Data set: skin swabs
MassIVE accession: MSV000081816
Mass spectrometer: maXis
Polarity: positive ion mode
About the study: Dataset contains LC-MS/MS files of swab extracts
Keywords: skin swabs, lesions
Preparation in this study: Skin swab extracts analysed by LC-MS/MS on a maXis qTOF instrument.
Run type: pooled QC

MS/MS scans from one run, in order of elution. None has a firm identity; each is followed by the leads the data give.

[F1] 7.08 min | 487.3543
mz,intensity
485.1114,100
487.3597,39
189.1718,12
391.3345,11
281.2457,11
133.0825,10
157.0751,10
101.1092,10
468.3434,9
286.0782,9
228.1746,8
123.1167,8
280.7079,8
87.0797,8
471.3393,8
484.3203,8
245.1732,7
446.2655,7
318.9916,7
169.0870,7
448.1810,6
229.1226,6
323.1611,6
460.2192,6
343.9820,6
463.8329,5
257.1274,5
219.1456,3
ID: Tentative composition C25H52NaO7+. Another ion of the same compound would help confirm this.

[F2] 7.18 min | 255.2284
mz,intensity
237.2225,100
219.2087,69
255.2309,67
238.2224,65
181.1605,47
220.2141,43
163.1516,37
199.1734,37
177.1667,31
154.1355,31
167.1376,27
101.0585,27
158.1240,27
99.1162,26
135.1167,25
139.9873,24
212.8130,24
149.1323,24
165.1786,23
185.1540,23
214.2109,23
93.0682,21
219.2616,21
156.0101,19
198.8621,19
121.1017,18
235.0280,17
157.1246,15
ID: Ion formula C16H31O2+; adduct and structure open. This scan alone may not settle the call.

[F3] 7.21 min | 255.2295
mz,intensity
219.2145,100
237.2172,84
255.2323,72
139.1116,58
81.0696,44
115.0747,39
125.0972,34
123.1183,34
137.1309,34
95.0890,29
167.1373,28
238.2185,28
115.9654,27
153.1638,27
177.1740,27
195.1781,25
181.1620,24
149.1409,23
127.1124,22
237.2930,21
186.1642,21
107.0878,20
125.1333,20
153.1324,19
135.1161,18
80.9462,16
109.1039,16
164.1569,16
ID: Tentative composition C16H31O2+.

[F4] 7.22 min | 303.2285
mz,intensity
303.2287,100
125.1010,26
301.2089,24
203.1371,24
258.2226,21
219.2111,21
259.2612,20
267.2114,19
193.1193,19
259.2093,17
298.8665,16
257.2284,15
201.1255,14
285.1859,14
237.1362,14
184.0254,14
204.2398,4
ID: Tentative composition C20H31O2+. This scan alone may not settle the call. Much of the strong signal is not assigned to this ion.

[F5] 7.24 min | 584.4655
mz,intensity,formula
584.4727,100,precursor
371.2269,49,C16H35O9+
133.0866,21,C6H13O3+
501.3770,18,
502.3804,15,
372.2310,13,
567.4472,12,C30H63O9+ loss of NH3
177.1109,7,C8H17O4+
154.0089,5,
373.2369,5,
283.1617,5,
215.2393,4,
441.2513,4,
265.2047,4,
566.4272,4,
412.1652,4,
501.4733,4,
135.0572,4,
542.1001,4,
111.0532,3,
345.1707,3,
499.3619,3,
117.0925,3,C6H13O2+
457.2954,3,
327.2095,3,
468.1732,3,
89.0498,3,
459.3761,3,
ID: Tentatively CCCCCCCCCCCCCCOCCOCCOCCOCCOCCOCCOCCOCCO or a related isomer (C30H62O9, [M+NH4]+). This scan alone may not settle the call. Estimated probability 0.60.
Structure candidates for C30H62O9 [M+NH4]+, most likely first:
- 60% CCCCCCCCCCCCCCOCCOCCOCCOCCOCCOCCOCCOCCO
- 40% other

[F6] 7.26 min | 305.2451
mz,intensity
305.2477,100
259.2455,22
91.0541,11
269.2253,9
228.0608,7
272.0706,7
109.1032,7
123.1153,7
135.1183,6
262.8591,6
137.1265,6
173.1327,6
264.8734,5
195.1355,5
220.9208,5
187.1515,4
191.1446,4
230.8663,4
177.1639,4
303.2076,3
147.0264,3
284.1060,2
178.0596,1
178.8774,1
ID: Ion formula C20H33O2+; adduct and structure open. This scan alone may not settle the call.

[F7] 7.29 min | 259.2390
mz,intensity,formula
259.2411,100,precursor
149.1329,43,C11H17+
189.1651,25,C14H21+ loss of C5H10
109.1026,24,C8H13+
177.1644,23,C13H21+ loss of C6H10
135.1184,22,C10H15+
175.1508,19,
163.1480,16,C12H19+ loss of C7H12
136.1196,15,
138.1251,12,
168.0589,11,
93.0705,11,C7H9+
164.1465,11,
121.1011,10,C9H13+
161.1335,10,C12H17+ loss of C7H14
133.1014,10,C10H13+
190.1662,10,
137.1317,10,C10H17+
203.1765,9,
95.0833,9,
204.1795,8,
ID: Ion formula C19H31+; adduct and structure open. This scan alone may not settle the call. Estimated probability 0.93.
Structure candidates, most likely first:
- 7% 5alpha-Androstan-3beta-ol, CC12CCCC1C1CCC3CC(O)CCC3(C)C1CC2 as [M+H-H2O]+
- 4% CCCC=CC=C(C)C=CC1=C(C)CCCC1(C)C as [M+H]+
- 89% other

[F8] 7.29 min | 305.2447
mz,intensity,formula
259.2433,100,C19H31+ loss of CH2O2
260.2432,30,
135.1144,20,
287.2360,16,C20H31O+ loss of H2O
149.1317,12,C11H17+
163.1479,12,C12H19+
105.0664,10,
249.1866,9,C16H25O2+ loss of C4H8
177.1654,9,C13H21+
269.2200,8,
191.1376,8,
266.7784,7,
111.1198,7,
190.1672,7,
257.2227,6,
221.1685,6,
193.1307,6,
137.1304,6,C10H17+
192.1810,6,
213.1632,5,
287.1510,5,
165.1336,5,
125.1320,5,C9H17+
187.1431,5,
203.1431,5,C14H19O+
107.0883,5,
212.2360,5,
288.2418,5,
ID: Tentative composition C20H33O2+. Estimated probability 0.78.

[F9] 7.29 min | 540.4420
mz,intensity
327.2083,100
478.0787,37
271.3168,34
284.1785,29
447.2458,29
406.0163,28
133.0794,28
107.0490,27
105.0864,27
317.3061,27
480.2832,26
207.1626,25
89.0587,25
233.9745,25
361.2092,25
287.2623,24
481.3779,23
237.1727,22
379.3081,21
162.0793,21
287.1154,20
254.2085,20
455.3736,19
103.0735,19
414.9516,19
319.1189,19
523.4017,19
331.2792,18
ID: Tentative composition C28H62NO8+. This scan alone may not settle the call.

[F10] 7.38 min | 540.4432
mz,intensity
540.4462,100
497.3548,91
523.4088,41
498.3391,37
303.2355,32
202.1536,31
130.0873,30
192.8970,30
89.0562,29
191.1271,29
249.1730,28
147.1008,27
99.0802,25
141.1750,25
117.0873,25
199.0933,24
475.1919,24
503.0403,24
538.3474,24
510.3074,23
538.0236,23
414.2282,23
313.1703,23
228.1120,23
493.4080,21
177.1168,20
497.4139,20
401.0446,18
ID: Tentative composition C28H62NO8+. This scan alone may not settle the call. Much of the strong signal is not assigned to this ion.

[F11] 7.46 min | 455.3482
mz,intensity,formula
437.3385,100,C30H45O2+ loss of H2O
409.3456,84,C29H45O+ loss of CH2O2
203.1789,72,C15H23+
438.3511,50,
201.1636,34,C15H21+
261.1851,26,C17H25O2+
215.1750,25,
453.5237,23,
137.1321,23,C10H17+
247.1687,22,C16H23O2+
119.0850,22,C9H11+
191.1775,22,C14H23+
205.1561,20,C14H21O+
452.5150,19,
163.1520,17,
329.2493,16,C22H33O2+
410.3549,16,
175.1487,15,C13H19+
283.2460,15,
177.1611,14,
187.1485,12,C14H19+
202.1718,12,
221.1939,12,
273.1848,12,C18H25O2+
206.1609,11,
354.2609,11,
193.1970,11,C14H25+
228.1230,10,
ID: Tentative composition C30H47O3+. Estimated probability 0.80.

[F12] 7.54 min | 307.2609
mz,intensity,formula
307.2639,100,precursor
123.1176,24,C9H15+
95.0868,17,C7H11+
243.2155,16,
107.0856,15,C8H11+
121.1012,15,C9H13+
111.0804,13,C7H11O+
246.2213,13,
259.2541,12,
138.9210,10,
287.2344,9,
305.1445,9,
305.2467,9,
163.1120,9,C11H15O+
271.2387,9,C20H31+ loss of 2 H2O
207.1723,7,C14H23O+
167.1427,6,C11H19O+
289.2536,6,C20H33O+ loss of H2O
261.2542,4,
94.0733,3,
ID: Tentative composition C20H35O2+. This scan alone may not settle the call. Estimated probability 0.82.

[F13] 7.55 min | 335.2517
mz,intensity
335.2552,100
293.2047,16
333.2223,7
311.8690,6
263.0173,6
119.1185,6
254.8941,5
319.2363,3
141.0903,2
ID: Precursor loses C3H6 to 293.2047. Fragments with one fitting formula: 119.1185 C5H15N2O+. Formula: undetermined. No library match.

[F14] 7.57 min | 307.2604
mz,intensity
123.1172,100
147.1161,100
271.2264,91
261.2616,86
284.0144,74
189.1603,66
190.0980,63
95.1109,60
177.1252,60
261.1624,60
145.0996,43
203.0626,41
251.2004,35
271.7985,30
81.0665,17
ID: Tentative composition C20H35O2+. This scan alone may not settle the call.

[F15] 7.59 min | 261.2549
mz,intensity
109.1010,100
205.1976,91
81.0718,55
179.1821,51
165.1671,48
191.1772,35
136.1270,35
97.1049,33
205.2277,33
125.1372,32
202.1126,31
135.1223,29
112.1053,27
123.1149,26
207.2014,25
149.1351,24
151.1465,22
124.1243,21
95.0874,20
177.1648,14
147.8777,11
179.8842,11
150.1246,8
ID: Ion formula C19H33+; adduct and structure open. This scan alone may not settle the call. Much of the strong signal is not assigned to this ion.

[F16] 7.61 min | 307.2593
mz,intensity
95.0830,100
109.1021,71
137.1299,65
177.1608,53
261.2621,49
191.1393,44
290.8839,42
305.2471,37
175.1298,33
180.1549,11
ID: Tentative composition C20H35O2+. This scan alone may not settle the call.

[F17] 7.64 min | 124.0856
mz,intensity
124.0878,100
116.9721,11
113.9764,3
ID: Tentative composition C6H10N3+. This scan alone may not settle the call.

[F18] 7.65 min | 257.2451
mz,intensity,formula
257.2473,100,precursor
89.0596,5,
187.1698,5,C11H23O2+ loss of C5H10
195.1754,3,C13H23O+ loss of C3H10O
115.0691,3,
135.1160,3,C10H15+
83.0895,2,
95.0847,2,C7H11+
117.0901,2,C6H13O2+
103.0716,2,
97.0651,2,C6H9O+
101.0596,2,C5H9O2+
153.1278,2,
202.8678,1,
249.8919,1,
125.0940,1,C8H13O+
216.2070,1,
248.8773,1,
95.0135,1,
177.1624,1,C13H21+ loss of C3H12O2
143.1037,1,
139.1092,1,
222.0321,1,
131.1068,1,C7H15O2+
145.1197,1,
155.0145,1,
215.8863,1,
178.1740,1,
ID: Tentative composition C16H33O2+. Estimated probability 0.84.
Structure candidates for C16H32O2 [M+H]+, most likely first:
- 34% Methyl pentadecanoate, CCCCCCCCCCCCCCC(=O)OC
- 3% Palmitic acid, CCCCCCCCCCCCCCCC(=O)O
- 63% other

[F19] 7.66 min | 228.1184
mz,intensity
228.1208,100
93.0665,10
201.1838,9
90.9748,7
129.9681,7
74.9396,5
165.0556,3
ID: Tentative composition C9H19NNaO4+. Another ion of the same compound would help confirm this.
